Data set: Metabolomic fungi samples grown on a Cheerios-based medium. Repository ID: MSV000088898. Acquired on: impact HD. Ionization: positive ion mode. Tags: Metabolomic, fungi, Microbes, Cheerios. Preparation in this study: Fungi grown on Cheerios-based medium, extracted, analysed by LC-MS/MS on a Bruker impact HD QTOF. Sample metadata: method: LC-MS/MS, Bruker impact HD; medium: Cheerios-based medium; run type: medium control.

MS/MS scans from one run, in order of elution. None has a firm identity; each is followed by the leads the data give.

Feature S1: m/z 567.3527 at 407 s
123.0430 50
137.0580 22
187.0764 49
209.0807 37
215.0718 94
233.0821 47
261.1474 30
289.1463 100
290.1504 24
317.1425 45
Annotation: No annotation.

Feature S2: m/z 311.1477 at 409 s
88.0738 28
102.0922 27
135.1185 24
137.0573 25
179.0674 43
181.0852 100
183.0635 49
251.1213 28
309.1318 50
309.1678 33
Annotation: Tentative composition C14H24NaO6+. A better scan would help confirm this.

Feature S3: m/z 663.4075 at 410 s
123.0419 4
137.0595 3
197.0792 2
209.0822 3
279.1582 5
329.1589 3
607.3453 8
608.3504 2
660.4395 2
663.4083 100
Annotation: C35H60NaO10+; most likely C35H60O10 as [M+Na]+. No structure assigned. A better scan would help confirm this. (p = 0.72).
Peak assignments: 663.4083 C35H60NaO10+ precursor | 607.3453 C31H52NaO10+ loss of C4H8

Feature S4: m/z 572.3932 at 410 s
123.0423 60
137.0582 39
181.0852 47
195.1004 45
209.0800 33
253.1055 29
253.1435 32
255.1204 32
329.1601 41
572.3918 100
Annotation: No confident match or formula.

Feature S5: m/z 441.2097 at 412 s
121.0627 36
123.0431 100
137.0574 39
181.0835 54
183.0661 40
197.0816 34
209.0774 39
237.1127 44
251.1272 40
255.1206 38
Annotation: C20H34NaO9+; most likely C20H34O9 as [M+Na]+. No structure assigned. A better scan would help confirm this. (p = 0.81).
Peak assignments: 251.1272 C14H19O4+ | 183.0661 C9H11O4+ | 181.0835 C8H14NaO3+ | 121.0627 C6H10NaO+

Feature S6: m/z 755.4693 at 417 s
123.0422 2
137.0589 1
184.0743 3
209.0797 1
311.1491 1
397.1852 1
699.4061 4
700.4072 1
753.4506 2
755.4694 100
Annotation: Tentative formulas, best first: C39H67N2O12+ (94% of fragment height). Precursor loses C4H8 to 699.4061.

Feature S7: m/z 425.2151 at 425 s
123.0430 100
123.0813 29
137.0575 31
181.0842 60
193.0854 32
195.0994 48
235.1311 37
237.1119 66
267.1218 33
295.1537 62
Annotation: C20H34NaO8+; most likely C20H34O8 as [M+Na]+. No structure assigned. (p = 0.88).
Peak assignments: 295.1537 C16H23O5+ | 193.0854 C11H13O3+ | 123.0813 C8H11O+

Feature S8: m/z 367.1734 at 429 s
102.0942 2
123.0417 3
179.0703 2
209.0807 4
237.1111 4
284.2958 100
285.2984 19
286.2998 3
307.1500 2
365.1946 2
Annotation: Tentative composition C19H27O7+. A better scan would help confirm this. Some main peaks are unassigned, so the spectrum may be mixed.

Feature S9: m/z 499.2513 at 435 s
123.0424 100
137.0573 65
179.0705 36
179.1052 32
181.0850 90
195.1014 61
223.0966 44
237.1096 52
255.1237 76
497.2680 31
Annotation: Tentative formulas, best first: C23H40NaO10+ (96% of fragment height).

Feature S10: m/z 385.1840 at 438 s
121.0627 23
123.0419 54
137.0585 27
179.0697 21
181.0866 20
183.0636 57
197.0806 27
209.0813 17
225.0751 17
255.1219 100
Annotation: Tentative composition C17H30NaO8+. (p = 0.60).
Peak assignments: 181.0866 C10H13O3+ | 121.0627 C6H10NaO+

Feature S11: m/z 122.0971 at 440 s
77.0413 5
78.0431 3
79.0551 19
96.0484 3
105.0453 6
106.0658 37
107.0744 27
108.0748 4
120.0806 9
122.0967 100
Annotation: C8H12N+; most likely C8H11N as [M+H]+. No structure assigned. A better scan would help confirm this. (p = 0.82).
Ranked candidates for C8H11N [M+H]+: 17% 2,4,6-Trimethylpyridine, Cc1cc(C)nc(C)c1 | 3% 3,5-Xylidine, Cc1cc(C)cc(N)c1 | 3% 2,3-Xylidine, Cc1cccc(N)c1C | 3% 2,4-Dimethylaniline, Cc1ccc(N)c(C)c1 | 74% none of these
Peak assignments: 122.0967 C8H12N+ precursor | 106.0658 C7H8N+ loss of CH4 | 79.0551 C6H7+ loss of C2H5N

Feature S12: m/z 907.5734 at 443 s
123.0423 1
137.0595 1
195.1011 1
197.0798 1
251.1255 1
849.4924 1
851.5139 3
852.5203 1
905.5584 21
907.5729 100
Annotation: Tentative composition C48H84NaO14+. A better scan would help confirm this.

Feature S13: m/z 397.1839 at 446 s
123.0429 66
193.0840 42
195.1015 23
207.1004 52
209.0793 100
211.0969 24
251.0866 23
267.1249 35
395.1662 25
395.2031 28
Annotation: C18H30NaO8+; most likely C18H30O8 as [M+Na]+. No structure assigned. A better scan would help confirm this. (p = 0.84).
Peak assignments: 251.0866 C11H16NaO5+ | 211.0969 C11H15O4+ | 207.1004 C12H15O3+

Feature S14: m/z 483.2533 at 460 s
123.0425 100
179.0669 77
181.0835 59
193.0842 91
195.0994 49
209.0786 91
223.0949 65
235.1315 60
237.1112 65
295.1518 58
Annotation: Tentative composition C23H40NaO9+. A better scan would help confirm this. (p = 0.57).
Peak assignments: 181.0835 C8H14NaO3+

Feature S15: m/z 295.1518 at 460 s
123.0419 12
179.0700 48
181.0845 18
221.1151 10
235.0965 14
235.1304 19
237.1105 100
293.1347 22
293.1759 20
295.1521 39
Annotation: Tentative composition C14H24NaO5+.

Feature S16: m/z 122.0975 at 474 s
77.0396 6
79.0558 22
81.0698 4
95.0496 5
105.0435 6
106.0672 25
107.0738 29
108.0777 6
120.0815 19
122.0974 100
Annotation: Tentative composition C8H12N+. A better scan would help confirm this.

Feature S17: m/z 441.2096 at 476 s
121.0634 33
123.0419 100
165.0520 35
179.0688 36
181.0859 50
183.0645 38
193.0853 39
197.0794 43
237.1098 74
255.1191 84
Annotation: C20H34NaO9+; most likely C20H34O9 as [M+Na]+. No structure assigned. A better scan would help confirm this. (p = 0.81).
Peak assignments: 193.0853 C11H13O3+ | 183.0645 C9H11O4+ | 181.0859 C10H13O3+ | 165.0520 C7H10NaO3+

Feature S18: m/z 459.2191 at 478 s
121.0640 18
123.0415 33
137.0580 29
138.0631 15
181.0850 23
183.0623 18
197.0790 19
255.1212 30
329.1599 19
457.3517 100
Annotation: Likely magnesium adduct ion: MgC16H38N3O8Cl+. (p = 0.85)

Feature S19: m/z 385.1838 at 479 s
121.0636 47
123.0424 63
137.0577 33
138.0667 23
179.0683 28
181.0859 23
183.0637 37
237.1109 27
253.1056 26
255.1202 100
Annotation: Tentative composition C17H30NaO8+. (p = 0.60).
Peak assignments: 253.1056 C11H18NaO5+ | 181.0859 C10H13O3+ | 121.0636 C8H9O+

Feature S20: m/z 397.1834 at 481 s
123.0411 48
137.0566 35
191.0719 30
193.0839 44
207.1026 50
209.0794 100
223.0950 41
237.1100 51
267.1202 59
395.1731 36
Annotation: Tentative composition C20H29O8+. A better scan would help confirm this. (p = 0.68).
Peak assignments: 267.1202 C14H19O5+ | 223.0950 C12H15O4+ | 207.1026 C12H15O3+ | 193.0839 C11H13O3+

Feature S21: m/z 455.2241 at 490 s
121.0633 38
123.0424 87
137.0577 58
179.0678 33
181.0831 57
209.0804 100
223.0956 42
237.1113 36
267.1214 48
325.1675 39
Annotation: C21H36NaO9+; most likely C21H36O9 as [M+Na]+. No structure assigned. A better scan would help confirm this. (p = 0.77).
Peak assignments: 223.0956 C12H15O4+ | 181.0831 C8H14NaO3+

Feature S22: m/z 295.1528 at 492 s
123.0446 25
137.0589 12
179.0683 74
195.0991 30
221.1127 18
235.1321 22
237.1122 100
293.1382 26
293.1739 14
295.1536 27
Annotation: Tentative composition C14H24NaO5+. (p = 0.80).
Ranked candidates for C14H24O5 [M+Na]+: 16% 1,2-bis[(4S)-2,2-dimethyl-1,3-dioxolan-4-yl]but-3-en-2-ol, C=CC(O)(CC1COC(C)(C)O1)C1COC(C)(C)O1 | 84% none of these
Peak assignments: 295.1536 C14H24NaO5+ precursor | 235.1321 C14H19O3+ loss of H5NaO2 | 221.1127 C11H18NaO3+ loss of C3H6O2

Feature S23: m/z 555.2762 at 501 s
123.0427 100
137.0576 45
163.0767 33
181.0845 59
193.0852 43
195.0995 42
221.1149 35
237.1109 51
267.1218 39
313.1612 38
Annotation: Tentative composition C26H44NaO11+. A better scan would help confirm this. (p = 0.60).
Peak assignments: 193.0852 C11H13O3+

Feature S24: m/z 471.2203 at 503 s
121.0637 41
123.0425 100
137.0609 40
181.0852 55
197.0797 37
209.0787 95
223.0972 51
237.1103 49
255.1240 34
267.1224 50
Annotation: Tentative formulas, best first: C21H36NaO10+ (91% of fragment height).

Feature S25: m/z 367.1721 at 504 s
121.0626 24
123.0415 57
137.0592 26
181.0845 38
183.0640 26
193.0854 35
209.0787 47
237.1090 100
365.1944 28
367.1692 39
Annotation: Tentative composition C17H28NaO7+. The call may need more than this one scan. (p = 0.70).
Peak assignments: 367.1692 C17H28NaO7+ precursor | 193.0854 C11H13O3+ | 183.0640 C9H11O4+ | 121.0626 C6H10NaO+

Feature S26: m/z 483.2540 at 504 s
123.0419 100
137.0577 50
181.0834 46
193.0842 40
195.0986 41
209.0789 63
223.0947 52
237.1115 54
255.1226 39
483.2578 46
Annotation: Tentative composition C23H40NaO9+. A better scan would help confirm this. (p = 0.55).
Peak assignments: 483.2578 C23H40NaO9+ precursor | 181.0834 C8H14NaO3+

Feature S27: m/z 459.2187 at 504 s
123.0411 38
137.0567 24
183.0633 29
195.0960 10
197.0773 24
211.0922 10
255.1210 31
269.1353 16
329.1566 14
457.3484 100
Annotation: Likely magnesium adduct ion: MgC16H38N3O8Cl+. (p = 0.85)

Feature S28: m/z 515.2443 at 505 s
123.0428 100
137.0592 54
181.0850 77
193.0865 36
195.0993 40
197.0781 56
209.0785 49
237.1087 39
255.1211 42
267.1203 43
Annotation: Tentative composition C23H40NaO11+. A better scan would help confirm this. (p = 0.68).
Peak assignments: 193.0865 C11H13O3+ | 181.0850 C10H13O3+

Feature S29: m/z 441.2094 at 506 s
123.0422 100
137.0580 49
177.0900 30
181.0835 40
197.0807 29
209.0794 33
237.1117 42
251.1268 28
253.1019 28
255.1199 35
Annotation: Tentative composition C20H34NaO9+. A better scan would help confirm this. (p = 0.77).
Peak assignments: 253.1019 C11H18NaO5+ | 181.0835 C8H14NaO3+ | 177.0900 C11H13O2+

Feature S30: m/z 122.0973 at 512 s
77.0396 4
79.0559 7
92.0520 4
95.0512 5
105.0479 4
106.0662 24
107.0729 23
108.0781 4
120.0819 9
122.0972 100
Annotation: C8H12N+; most likely C8H11N as [M+H]+. No structure assigned. A better scan would help confirm this. (p = 0.80).
Ranked candidates for C8H11N [M+H]+: 17% 2,4,6-Trimethylpyridine, Cc1cc(C)nc(C)c1 | 3% 3,5-Xylidine, Cc1cc(C)cc(N)c1 | 3% 2,3-Xylidine, Cc1cccc(N)c1C | 3% 2,4-Dimethylaniline, Cc1ccc(N)c(C)c1 | 74% none of these
Peak assignments: 122.0972 C8H12N+ precursor | 106.0662 C7H8N+ loss of CH4 | 77.0396 C6H5+ loss of C2H7N
